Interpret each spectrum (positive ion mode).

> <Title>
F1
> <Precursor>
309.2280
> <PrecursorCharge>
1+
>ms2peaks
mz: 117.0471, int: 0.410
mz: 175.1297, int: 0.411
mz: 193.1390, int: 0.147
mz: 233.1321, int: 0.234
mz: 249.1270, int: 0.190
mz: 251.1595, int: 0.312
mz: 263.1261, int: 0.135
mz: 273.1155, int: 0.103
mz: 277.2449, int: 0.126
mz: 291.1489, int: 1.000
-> Ion formula probably C15H33O6+. This scan alone may not settle the call. Some main peaks are unassigned, so the spectrum may be mixed. Eluted at 183 s.

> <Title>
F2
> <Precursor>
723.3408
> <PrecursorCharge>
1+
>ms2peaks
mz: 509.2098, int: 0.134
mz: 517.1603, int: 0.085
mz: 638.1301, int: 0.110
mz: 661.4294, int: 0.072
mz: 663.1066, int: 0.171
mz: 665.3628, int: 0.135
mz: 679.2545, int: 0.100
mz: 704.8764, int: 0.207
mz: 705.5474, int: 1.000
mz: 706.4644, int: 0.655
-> Ion formula probably C35H58NaO10P2+. Another ion of the same compound would help confirm this. Eluted at 519 s.

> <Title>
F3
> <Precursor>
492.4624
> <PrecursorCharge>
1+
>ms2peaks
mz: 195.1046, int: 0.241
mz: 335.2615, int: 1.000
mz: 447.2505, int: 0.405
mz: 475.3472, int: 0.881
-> Ion formula probably C28H62NO5+. This scan alone may not settle the call. Some main peaks are unassigned, so the spectrum may be mixed. Eluted at 899 s.

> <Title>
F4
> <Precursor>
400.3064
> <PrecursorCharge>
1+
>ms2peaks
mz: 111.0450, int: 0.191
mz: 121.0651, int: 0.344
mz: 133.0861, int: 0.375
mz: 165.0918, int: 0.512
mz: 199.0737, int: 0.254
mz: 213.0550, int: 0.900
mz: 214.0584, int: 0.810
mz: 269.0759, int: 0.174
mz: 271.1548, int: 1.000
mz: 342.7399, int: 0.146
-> Tentatively Triton X-45(n=4), CC(C)(C)CC(C)(C)c1ccc(OCCOCCOCCOCCO)cc1 (C22H38O5, [M+NH4]+). Eluted at 222 s.

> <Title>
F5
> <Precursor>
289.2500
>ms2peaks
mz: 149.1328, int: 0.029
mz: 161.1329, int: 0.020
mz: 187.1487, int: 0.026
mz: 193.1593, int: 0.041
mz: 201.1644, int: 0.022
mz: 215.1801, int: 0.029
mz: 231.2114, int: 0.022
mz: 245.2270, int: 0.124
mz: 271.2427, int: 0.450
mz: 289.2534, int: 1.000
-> Ion formula probably C20H33O+. (p = 0.80). Eluted at 437 s.
Assigned peaks: 289.2534 precursor | 271.2427 C20H31+ (loss of H2O) | 245.2270 C18H29+ (loss of C2H4O) | 231.2114 C17H27+ (loss of C3H6O) | 215.1801 C16H23+ (loss of C4H10O) | 201.1644 C15H21+ (loss of C5H12O) | 193.1593 C13H21O+ (loss of C7H12) | 187.1487 C14H19+ | 161.1329 C12H17+ | 149.1328 C11H17+

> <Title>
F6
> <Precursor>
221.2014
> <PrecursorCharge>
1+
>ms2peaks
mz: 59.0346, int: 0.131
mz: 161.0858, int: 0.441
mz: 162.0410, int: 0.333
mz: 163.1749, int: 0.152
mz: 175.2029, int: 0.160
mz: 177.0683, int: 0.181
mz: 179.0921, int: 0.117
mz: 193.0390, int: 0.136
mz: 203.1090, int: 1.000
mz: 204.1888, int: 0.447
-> Unassigned. Eluted at 1828 s.

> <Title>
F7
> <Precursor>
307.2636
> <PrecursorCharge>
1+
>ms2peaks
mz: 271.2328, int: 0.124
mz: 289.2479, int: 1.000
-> Ion formula probably C20H35O2+. Some main peaks are unassigned, so the spectrum may be mixed. Eluted at 459 s.

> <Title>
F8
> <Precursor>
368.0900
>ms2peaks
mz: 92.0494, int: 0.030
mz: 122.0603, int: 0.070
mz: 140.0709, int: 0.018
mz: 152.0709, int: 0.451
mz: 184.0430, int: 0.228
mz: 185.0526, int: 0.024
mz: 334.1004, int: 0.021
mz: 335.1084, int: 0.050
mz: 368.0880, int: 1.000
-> Low-mass fragments fit 152.0709 C8H10NO2+, 122.0603 C7H8NO+, 92.0494 C6H6N+. Eluted at 190 s.

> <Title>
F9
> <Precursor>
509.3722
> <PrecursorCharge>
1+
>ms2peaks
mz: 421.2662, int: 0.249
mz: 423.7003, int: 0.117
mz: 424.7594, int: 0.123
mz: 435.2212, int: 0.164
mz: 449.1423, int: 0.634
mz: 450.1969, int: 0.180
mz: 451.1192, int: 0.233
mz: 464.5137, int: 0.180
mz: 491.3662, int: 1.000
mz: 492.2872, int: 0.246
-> Ion formula probably C25H54N2O6P+. Eluted at 679 s.

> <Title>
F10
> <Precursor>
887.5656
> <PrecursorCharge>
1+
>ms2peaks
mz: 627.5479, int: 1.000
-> Probably PI 38:4, C47H83O13P, as [M+H]+. (p = 0.71). Eluted at 1014 s.
Assigned peaks: 627.5479 C38H76O4P+

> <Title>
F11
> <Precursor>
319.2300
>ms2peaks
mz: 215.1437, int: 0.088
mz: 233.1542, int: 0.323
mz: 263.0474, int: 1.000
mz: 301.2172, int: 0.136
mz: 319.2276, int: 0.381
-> Ion formula probably C20H31O3+. Eluted at 346 s.

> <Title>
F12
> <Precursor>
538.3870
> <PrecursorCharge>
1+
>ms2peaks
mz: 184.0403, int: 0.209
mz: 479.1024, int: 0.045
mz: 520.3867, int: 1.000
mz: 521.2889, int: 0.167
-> Ion formula probably C27H57NO7P+. Some main peaks are unassigned, so the spectrum may be mixed. Eluted at 610 s.

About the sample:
MS platform: LTQ Velos ETD
Run details: method: LC-MS/MS lipidomics, positive mode; run type: pooled QC
Project: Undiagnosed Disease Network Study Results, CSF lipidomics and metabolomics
